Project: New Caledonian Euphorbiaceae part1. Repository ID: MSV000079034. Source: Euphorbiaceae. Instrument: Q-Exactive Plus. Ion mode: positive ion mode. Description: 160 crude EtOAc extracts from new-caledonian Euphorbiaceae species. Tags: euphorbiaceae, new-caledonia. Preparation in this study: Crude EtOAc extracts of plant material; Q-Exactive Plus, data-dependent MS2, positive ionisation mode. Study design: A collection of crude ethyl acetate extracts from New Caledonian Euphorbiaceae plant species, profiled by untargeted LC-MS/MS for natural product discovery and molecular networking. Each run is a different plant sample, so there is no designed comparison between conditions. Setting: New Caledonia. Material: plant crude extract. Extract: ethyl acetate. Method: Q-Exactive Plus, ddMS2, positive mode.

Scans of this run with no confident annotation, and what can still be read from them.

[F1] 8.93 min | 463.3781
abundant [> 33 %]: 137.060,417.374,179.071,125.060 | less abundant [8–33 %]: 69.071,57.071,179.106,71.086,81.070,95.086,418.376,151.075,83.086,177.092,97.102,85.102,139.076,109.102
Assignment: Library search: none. Formula: undetermined. By mass alone: 139.076 C8H11O2+, 125.060 C7H9O2+, 109.102 C8H13+, 97.102 C7H13+, 95.086 C7H11+, 85.102 C6H13+, 83.086 C6H11+, 81.070 C6H9+, 71.086 C5H11+.

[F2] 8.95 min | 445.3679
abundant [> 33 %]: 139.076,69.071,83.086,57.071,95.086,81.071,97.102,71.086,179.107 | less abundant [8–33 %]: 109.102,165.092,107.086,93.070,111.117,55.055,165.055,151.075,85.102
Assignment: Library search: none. Formula: undetermined. By mass alone: 165.092 C10H13O2+, 139.076 C8H11O2+, 111.117 C8H15+, 109.102 C8H13+, 107.086 C8H11+, 97.102 C7H13+, 95.086 C7H11+, 93.070 C7H9+, 85.102 C6H13+, 83.086 C6H11+.

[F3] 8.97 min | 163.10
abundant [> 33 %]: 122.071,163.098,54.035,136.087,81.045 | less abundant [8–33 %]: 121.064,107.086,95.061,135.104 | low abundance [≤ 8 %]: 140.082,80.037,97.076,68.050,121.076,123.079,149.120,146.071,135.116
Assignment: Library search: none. Formula: undetermined. By mass alone: 107.086 C8H11+, 95.061 C5H7N2+, 81.045 C4H5N2+.

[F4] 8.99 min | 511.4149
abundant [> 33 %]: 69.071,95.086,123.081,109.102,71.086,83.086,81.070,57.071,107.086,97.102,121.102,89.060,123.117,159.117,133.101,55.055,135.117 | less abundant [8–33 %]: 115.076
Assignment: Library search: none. Formula: undetermined. By mass alone: 159.117 C12H15+, 123.081 C8H11O+, 115.076 C6H11O2+, 109.102 C8H13+, 107.086 C8H11+, 97.102 C7H13+, 95.086 C7H11+, 89.060 C4H9O2+, 83.086 C6H11+, 81.070 C6H9+.

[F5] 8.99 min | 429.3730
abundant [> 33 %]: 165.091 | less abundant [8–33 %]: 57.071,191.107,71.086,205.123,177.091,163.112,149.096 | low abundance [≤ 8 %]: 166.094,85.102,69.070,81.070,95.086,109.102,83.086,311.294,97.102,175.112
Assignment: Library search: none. Formula: undetermined. By mass alone: 163.112 C11H15O+, 149.096 C10H13O+, 95.086 C7H11+, 85.102 C6H13+, 81.070 C6H9+, 71.086 C5H11+, 69.070 C5H9+.

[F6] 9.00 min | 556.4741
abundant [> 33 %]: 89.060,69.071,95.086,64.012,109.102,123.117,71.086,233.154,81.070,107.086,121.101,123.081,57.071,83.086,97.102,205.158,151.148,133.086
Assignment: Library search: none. Formula: undetermined. By mass alone: 151.148 C11H19+, 123.081 C8H11O+, 109.102 C8H13+, 107.086 C8H11+, 97.102 C7H13+, 95.086 C7H11+, 89.060 C4H9O2+, 83.086 C6H11+, 81.070 C6H9+, 71.086 C5H11+, 69.071 C5H9+.

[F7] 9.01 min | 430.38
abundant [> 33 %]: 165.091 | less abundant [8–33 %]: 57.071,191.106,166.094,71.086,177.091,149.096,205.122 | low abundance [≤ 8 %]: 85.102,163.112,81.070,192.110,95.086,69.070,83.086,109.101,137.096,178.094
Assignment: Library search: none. Formula: undetermined. By mass alone: 163.112 C11H15O+, 149.096 C10H13O+, 85.102 C6H13+, 71.086 C5H11+.

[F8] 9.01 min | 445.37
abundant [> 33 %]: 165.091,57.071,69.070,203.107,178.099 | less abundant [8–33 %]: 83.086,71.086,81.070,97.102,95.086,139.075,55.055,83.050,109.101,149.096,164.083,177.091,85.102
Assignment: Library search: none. Formula: undetermined. By mass alone: 149.096 C10H13O+, 109.101 C8H13+, 97.102 C7H13+, 95.086 C7H11+, 85.102 C6H13+, 83.086 C6H11+, 83.050 C5H7O+, 81.070 C6H9+, 71.086 C5H11+, 69.070 C5H9+.

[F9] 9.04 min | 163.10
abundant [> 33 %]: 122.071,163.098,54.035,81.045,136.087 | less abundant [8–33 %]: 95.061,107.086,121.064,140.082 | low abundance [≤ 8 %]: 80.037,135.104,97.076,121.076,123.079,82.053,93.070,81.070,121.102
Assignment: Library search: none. Formula: undetermined. By mass alone: 107.086 C8H11+, 95.061 C5H7N2+, 81.045 C4H5N2+.

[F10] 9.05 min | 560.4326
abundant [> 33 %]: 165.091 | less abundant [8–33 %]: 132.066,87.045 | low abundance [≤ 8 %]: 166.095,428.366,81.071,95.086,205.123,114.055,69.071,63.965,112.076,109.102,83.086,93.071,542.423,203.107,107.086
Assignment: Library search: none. Formula: undetermined. By mass alone: 165.091 C10H13O2+, 132.066 C5H10NO3+, 87.045 C4H7O2+.

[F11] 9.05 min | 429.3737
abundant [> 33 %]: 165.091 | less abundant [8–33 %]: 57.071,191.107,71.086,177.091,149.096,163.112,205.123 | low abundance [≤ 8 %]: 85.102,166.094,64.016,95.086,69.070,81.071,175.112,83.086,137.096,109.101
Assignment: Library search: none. Formula: undetermined. By mass alone: 163.112 C11H15O+, 149.096 C10H13O+, 85.102 C6H13+, 71.086 C5H11+.

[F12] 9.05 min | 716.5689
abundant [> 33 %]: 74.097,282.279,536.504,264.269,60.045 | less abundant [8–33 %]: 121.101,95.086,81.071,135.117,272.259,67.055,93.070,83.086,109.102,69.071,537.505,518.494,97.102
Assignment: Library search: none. Formula: undetermined. By mass alone: 109.102 C8H13+, 97.102 C7H13+, 95.086 C7H11+, 93.070 C7H9+, 83.086 C6H11+, 81.071 C6H9+, 74.097 C4H12N+.

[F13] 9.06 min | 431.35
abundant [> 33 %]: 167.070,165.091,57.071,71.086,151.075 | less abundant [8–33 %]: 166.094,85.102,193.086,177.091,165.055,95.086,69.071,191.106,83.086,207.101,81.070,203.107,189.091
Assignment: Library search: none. Formula: undetermined. By mass alone: 95.086 C7H11+, 85.102 C6H13+, 83.086 C6H11+, 81.070 C6H9+, 71.086 C5H11+, 69.071 C5H9+.

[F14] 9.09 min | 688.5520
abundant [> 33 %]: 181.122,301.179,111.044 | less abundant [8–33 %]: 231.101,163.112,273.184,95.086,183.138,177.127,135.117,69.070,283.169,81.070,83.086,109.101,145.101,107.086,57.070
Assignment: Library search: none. Formula: undetermined. By mass alone: 163.112 C11H15O+, 111.044 C6H7O2+, 109.101 C8H13+, 107.086 C8H11+, 95.086 C7H11+, 83.086 C6H11+, 81.070 C6H9+, 69.070 C5H9+, 57.070 C4H9+.

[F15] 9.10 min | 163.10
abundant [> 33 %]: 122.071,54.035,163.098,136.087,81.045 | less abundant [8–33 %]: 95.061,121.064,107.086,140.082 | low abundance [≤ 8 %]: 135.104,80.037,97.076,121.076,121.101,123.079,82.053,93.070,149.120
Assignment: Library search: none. Formula: undetermined. By mass alone: 107.086 C8H11+, 95.061 C5H7N2+, 81.045 C4H5N2+.

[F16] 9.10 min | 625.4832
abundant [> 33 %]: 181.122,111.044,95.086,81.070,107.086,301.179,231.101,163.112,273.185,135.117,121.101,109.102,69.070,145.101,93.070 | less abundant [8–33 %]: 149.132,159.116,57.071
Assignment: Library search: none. Formula: undetermined. By mass alone: 163.112 C11H15O+, 149.132 C11H17+, 111.044 C6H7O2+, 109.102 C8H13+, 107.086 C8H11+, 95.086 C7H11+, 93.070 C7H9+, 81.070 C6H9+, 69.070 C5H9+.

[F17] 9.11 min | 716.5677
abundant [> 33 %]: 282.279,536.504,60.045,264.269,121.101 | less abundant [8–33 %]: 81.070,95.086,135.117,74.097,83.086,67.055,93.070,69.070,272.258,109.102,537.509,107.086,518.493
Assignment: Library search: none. Formula: undetermined. By mass alone: 109.102 C8H13+, 107.086 C8H11+, 95.086 C7H11+, 93.070 C7H9+, 83.086 C6H11+, 81.070 C6H9+, 74.097 C4H12N+, 69.070 C5H9+, 67.055 C5H7+.

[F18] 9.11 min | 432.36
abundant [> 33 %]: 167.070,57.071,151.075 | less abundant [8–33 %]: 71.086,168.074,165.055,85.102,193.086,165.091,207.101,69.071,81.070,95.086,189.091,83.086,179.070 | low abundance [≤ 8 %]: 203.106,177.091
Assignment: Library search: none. Formula: undetermined. By mass alone: 95.086 C7H11+, 85.102 C6H13+, 83.086 C6H11+, 81.070 C6H9+, 71.086 C5H11+, 69.071 C5H9+.

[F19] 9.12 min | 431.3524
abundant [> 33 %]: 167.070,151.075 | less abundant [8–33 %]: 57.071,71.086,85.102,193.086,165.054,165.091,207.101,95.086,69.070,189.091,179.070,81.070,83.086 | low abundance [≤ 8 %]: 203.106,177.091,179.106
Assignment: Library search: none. Formula: undetermined. By mass alone: 95.086 C7H11+, 85.102 C6H13+, 83.086 C6H11+, 81.070 C6H9+, 71.086 C5H11+, 69.070 C5H9+.

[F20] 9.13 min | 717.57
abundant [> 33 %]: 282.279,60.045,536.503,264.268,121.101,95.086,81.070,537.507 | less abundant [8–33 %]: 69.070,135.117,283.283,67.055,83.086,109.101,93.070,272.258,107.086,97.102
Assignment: Probably HexCer 34:1;O3, C40H77NO9, as [M+H]+. The selected precursor is its M+1 isotope peak.

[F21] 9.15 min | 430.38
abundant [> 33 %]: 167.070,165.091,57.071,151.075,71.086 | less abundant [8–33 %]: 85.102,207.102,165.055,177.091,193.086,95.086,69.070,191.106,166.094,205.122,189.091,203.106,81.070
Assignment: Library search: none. Formula: undetermined. By mass alone: 95.086 C7H11+, 85.102 C6H13+, 81.070 C6H9+, 71.086 C5H11+, 69.070 C5H9+.

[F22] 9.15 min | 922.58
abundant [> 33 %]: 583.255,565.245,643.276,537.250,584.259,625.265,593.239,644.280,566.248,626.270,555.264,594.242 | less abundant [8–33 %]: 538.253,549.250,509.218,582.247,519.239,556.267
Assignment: Best ion formula, uncertain: C55H77N4O8+. The selected precursor is its M+1 isotope peak.

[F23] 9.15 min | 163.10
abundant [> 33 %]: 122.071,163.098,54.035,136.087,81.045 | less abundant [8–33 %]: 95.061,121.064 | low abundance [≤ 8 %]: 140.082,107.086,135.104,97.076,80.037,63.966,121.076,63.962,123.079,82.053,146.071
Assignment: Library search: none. Formula: undetermined. By mass alone: 107.086 C8H11+, 81.045 C4H5N2+.

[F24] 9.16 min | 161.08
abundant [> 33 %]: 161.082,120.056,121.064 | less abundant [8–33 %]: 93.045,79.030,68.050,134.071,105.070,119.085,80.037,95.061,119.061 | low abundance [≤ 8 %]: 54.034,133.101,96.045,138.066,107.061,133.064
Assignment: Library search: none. Formula: undetermined. By mass alone: 107.061 C6H7N2+, 96.045 C5H6NO+, 95.061 C5H7N2+, 93.045 C5H5N2+, 79.030 C4H3N2+, 68.050 C4H6N+, 54.034 C3H4N+.

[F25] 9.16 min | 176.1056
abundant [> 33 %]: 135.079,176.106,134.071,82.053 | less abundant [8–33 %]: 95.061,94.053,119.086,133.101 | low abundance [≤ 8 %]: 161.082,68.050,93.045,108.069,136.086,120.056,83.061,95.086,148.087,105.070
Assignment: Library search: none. Formula: undetermined. By mass alone: 161.082 C8H9N4+, 134.071 C7H8N3+, 120.056 C6H6N3+, 119.086 C9H11+, 68.050 C4H6N+.
